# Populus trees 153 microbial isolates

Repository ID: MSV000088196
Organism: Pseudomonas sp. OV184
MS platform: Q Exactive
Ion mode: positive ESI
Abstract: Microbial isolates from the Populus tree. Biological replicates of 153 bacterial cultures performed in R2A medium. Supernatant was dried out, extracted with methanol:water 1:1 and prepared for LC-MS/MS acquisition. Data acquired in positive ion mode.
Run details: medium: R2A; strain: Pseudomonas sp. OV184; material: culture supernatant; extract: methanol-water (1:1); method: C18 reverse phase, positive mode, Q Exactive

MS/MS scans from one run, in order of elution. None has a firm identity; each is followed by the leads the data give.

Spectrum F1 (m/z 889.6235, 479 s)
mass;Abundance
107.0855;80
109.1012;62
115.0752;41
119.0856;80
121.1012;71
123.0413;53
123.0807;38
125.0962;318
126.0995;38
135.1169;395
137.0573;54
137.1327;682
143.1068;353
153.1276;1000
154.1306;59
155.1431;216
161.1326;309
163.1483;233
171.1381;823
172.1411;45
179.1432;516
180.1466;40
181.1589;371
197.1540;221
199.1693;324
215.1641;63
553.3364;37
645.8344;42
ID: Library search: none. No formula scored well. By mass alone: 171.1381 C10H19O2+, 163.1483 C12H19+, 161.1326 C12H17+, 155.1431 C10H19O+, 153.1276 C10H17O+, 143.1068 C8H15O2+, 137.1327 C10H17+, 135.1169 C10H15+, 125.0962 C8H13O+, 121.1012 C9H13+, 119.0856 C9H11+, 109.1012 C8H13+, 107.0855 C8H11+.

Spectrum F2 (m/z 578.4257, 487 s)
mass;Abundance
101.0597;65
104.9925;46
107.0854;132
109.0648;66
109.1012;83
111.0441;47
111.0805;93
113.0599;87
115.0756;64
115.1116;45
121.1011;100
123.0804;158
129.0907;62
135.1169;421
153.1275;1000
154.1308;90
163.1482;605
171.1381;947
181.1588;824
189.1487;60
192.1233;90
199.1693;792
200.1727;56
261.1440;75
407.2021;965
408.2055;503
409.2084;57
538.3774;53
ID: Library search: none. No formula scored well. By mass alone: 171.1381 C10H19O2+, 163.1482 C12H19+, 153.1275 C10H17O+, 135.1169 C10H15+, 123.0804 C8H11O+, 121.1011 C9H13+, 115.0756 C6H11O2+, 113.0599 C6H9O2+, 111.0805 C7H11O+, 109.1012 C8H13+, 109.0648 C7H9O+, 107.0854 C8H11+, 101.0597 C5H9O2+.

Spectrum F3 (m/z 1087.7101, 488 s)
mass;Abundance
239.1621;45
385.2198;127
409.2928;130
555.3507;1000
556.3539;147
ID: Tentative composition C56H104NaO18+. Much of the strong signal is not assigned to this ion.

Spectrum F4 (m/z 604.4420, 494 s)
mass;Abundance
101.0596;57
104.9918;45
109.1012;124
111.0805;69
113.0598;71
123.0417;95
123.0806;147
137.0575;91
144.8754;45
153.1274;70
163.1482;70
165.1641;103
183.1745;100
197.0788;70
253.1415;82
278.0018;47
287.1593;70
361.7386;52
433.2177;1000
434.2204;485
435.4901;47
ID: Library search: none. No formula scored well. By mass alone: 165.1641 C12H21+, 163.1482 C12H19+, 153.1274 C10H17O+, 123.0806 C8H11O+, 113.0598 C6H9O2+, 111.0805 C7H11O+, 109.1012 C8H13+, 101.0596 C5H9O2+.

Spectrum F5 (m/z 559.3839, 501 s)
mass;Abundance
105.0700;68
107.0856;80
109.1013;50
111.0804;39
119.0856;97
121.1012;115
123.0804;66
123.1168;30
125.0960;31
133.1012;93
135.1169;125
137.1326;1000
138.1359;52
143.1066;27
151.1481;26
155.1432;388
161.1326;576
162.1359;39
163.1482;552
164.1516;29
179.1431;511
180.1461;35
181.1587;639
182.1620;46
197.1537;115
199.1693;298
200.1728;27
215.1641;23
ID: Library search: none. Tentative formulas, best first: C30H55O9+ (93% of fragment height). Top candidate: [M+H]+ of C30H54O9. Assuming C30H55O9+: peaks explained: 199.1693 C12H23O2+, 197.1537 C12H21O2+, 181.1587 C12H21O+, 179.1431 C12H19O+, 163.1482 C12H19+, 161.1326 C12H17+, 155.1432 C10H19O+, 137.1326 C10H17+, 135.1169 C10H15+, 133.1012 C10H13+, 123.0804 C8H11O+, 121.1012 C9H13+, 119.0856 C9H11+, 109.1013 C8H13+, 107.0856 C8H11+, 105.0700 C8H9+.
